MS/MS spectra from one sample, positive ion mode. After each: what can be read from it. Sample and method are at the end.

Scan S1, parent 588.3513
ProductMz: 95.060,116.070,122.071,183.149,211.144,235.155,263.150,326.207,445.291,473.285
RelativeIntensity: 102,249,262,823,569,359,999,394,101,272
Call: Ion formula probably C29H46N7O6+. RT = 4.2 min.
Peak formulas, by exact mass: 95.060: C5H7N2+; 116.070: C5H10NO2+; 122.071: C6H8N3+; 183.149: C10H19N2O+; 211.144: C11H19N2O2+; 235.155: C12H19N4O+; 326.207: C16H28N3O4+; 445.291: C23H37N6O3+ (loss of C6H9NO3); 473.285: C24H37N6O4+ (loss of C5H9NO2)

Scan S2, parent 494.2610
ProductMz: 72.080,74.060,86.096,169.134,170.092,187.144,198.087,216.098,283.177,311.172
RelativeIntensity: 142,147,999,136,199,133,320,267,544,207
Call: Ion formula probably C23H36N5O7+. Another ion of the same compound would help confirm this. RT = 4.3 min.
Peak formulas, by exact mass: 72.080: C4H10N+; 74.060: C3H8NO+; 86.096: C5H12N+; 169.134: C9H17N2O+; 170.092: C7H12N3O2+; 187.144: C9H19N2O2+; 198.087: C8H12N3O3+; 216.098: C8H14N3O4+; 283.177: C13H23N4O3+; 311.172: C14H23N4O4+ (loss of C9H13NO3)

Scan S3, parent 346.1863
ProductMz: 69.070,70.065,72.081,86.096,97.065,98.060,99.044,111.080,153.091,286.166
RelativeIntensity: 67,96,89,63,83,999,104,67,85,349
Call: Ion C16H28NO7+, likely [M+H]+ of C16H27NO7; structure open. RT = 4.3 min.
Peak formulas, by exact mass: 69.070: C5H9+; 70.065: C4H8N+; 72.081: C4H10N+; 86.096: C5H12N+; 97.065: C6H9O+; 98.060: C5H8NO+; 99.044: C5H7O2+; 111.080: C7H11O+; 153.091: C9H13O2+ (loss of C7H15NO5)

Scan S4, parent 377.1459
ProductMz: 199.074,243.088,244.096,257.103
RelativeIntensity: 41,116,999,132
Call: Ranked ion formulas (unconfirmed): C17H21N4O6+, score 0.71. If right, neutral C17H20N4O6, [M+H]+. Assuming C17H21N4O6+: main product ions: 257.103 C13H13N4O2+, 244.096 C14H14NO3+, 243.088 C12H11N4O2+. RT = 4.3 min

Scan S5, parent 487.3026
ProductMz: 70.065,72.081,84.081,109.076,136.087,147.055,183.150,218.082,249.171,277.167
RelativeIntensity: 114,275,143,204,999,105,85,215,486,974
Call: Fragments with one fitting formula: 136.087 C7H10N3+, 109.076 C6H9N2+, 84.081 C5H10N+, 72.081 C4H10N+, 70.065 C4H8N+. RT = 4.3 min

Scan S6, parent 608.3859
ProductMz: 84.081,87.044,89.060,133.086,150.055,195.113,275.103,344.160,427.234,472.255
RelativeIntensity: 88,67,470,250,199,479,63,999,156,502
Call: Ion formula probably C26H58NO14+. A better scan would help confirm this. Much of the strong signal is not assigned to this ion. RT = 4.3 min

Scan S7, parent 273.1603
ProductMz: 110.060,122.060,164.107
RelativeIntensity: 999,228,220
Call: Ion C16H21N2O2+, likely [M+H]+ of C16H20N2O2; structure open. RT = 4.3 min.
Peak formulas, by exact mass: 110.060: C6H8NO+ (loss of C10H13NO); 122.060: C7H8NO+ (loss of C9H13NO); 164.107: C10H14NO+ (loss of C6H7NO)
Structure candidates for C16H20N2O2 [M+H]+, most likely first: 4-[4-(4-aminophenoxy)butoxy]aniline, Nc1ccc(OCCCCOc2ccc(N)cc2)cc1 10%; something else 90%

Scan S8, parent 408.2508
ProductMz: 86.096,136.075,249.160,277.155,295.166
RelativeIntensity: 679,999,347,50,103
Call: Tentatively Tyr-Leu-Ile, CCC(C)C(NC(=O)C(CC(C)C)NC(=O)C(N)Cc1ccc(O)cc1)C(=O)O or a related isomer (C21H33N3O5, [M+H]+). RT = 4.3 min.
Peak formulas, by exact mass: 86.096: C5H12N+; 136.075: C8H10NO+; 249.160: C14H21N2O2+ (loss of C7H13NO3); 277.155: C15H21N2O3+ (loss of C6H13NO2); 295.166: C15H23N2O4+ (loss of C6H11NO)
Structure candidates for C21H33N3O5 [M+H]+, most likely first: Tyr-Leu-Leu, CC(C)CC(NC(=O)C(CC(C)C)NC(=O)C(N)Cc1ccc(O)cc1)C(=O)O 4%; Tyr-Leu-Ile, CCC(C)C(NC(=O)C(CC(C)C)NC(=O)C(N)Cc1ccc(O)cc1)C(=O)O 4%; Neurotensin 11-13, CCC(C)C(NC(=O)C(N)Cc1ccc(O)cc1)C(=O)NC(CC(C)C)C(=O)O 3%; Leu-Tyr-Ile, CCC(C)C(NC(=O)C(Cc1ccc(O)cc1)NC(=O)C(N)CC(C)C)C(=O)O 3%; something else 86%

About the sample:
Species: Burkholderia
Acquired on: Orbitrap ID-X
Preparation in this study: Culture extracts made by butanol extraction, XAD resin adsorption or methanol pellet extraction; non-targeted LC-MS/MS on an Orbitrap ID-X.
Medium: M9
Extract: butanol
Method: Orbitrap ID-X LC-MS/MS
Data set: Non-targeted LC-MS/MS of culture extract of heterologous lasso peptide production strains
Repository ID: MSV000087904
